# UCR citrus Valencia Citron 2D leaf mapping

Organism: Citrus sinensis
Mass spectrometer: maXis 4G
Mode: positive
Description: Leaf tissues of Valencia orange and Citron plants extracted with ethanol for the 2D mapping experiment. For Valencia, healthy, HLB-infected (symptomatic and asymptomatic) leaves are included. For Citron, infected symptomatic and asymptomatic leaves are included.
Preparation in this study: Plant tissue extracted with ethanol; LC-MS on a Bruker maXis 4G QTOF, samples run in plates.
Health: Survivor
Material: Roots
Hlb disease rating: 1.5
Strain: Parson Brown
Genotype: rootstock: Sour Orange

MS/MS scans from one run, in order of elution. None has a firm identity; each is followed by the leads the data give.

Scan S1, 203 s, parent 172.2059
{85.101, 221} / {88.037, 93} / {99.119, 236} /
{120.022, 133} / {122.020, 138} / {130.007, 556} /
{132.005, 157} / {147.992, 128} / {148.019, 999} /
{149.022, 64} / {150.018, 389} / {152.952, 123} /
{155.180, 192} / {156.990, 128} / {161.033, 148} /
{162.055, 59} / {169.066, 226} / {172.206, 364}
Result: Best ion formula, uncertain: C11H26N+. Some main peaks are unassigned, so the spectrum may be mixed.

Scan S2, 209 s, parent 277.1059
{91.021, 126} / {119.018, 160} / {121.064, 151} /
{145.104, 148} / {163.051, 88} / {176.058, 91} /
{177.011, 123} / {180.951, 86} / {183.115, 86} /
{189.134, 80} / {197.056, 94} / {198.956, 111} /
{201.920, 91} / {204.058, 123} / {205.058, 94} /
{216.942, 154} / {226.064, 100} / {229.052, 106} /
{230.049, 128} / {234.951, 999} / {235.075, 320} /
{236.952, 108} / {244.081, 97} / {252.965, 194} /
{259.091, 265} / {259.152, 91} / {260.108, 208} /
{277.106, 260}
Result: Best ion formula, uncertain: C15H17O5+. A better scan would help confirm this. Some main peaks are unassigned, so the spectrum may be mixed.

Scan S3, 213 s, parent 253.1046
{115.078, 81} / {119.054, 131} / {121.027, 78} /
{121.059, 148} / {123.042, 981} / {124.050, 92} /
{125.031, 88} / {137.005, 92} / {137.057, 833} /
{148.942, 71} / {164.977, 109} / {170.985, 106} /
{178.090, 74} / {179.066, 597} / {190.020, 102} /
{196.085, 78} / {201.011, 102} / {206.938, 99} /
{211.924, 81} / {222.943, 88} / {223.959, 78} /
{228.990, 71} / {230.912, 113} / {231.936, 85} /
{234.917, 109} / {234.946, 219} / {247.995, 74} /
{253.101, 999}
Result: Formula: undetermined. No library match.

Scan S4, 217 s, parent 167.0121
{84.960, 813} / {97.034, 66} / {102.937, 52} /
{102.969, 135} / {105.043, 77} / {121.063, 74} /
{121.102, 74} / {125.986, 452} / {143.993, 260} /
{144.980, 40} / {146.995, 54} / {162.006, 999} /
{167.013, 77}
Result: Likely calcium adduct ion: CaC5H7N2O2+. A better scan would help confirm this. (p = 0.83)

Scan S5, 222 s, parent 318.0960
{110.979, 40} / {121.103, 49} / {149.057, 37} /
{152.032, 51} / {186.053, 40} / {214.048, 63} /
{232.050, 74} / {242.044, 38} = C13H8NO4+ (loss of C3H8O2) / {243.043, 68} /
{245.094, 44} / {246.039, 291} = C12H8NO5+ (loss of C4H8O) / {247.043, 82} /
{252.111, 51} / {255.864, 38} / {258.072, 38} /
{259.093, 60} / {260.059, 62} / {270.031, 40} /
{273.135, 38} / {285.083, 46} / {288.052, 375} = C14H10NO6+ (loss of C2H6) /
{288.332, 49} / {290.053, 43} / {303.073, 774} /
{304.081, 97} = C15H14NO6+ (loss of CH2) / {305.085, 54} / {314.814, 37} /
{318.098, 999} = C16H16NO6+ (precursor)
Result: Best ion formula, uncertain: C16H16NO6+. (p = 0.60)

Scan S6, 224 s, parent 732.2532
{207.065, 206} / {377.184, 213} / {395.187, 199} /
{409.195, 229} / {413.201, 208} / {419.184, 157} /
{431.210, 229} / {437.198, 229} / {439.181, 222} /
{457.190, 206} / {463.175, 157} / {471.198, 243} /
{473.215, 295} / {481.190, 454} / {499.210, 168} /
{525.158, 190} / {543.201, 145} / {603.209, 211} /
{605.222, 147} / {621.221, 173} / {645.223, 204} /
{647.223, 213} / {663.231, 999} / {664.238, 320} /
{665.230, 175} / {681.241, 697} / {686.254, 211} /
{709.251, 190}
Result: Precursor loses C5H7NO3 to 603.209. Candidate ion formulas, none certain: C35H42NO16+ 0.13. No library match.

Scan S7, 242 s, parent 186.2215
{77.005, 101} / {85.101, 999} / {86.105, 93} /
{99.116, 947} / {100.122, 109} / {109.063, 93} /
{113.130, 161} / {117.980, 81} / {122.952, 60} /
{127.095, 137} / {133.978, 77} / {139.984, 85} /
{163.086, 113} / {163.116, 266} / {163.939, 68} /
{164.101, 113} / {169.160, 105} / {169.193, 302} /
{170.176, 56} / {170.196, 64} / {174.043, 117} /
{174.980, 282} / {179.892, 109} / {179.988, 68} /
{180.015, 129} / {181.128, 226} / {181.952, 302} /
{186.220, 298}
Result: Ion formula C12H28N+; adduct and structure open.

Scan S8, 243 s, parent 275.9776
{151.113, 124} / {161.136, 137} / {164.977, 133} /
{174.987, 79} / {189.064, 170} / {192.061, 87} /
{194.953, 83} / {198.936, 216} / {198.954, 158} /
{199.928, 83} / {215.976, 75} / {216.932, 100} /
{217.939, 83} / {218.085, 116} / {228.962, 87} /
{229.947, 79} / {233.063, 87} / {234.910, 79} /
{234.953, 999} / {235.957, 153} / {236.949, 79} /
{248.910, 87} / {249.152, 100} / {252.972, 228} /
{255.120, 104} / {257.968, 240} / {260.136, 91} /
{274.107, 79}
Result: Reads as inorganic or metal-containing ion. A better scan would help confirm this. (p = 0.75)
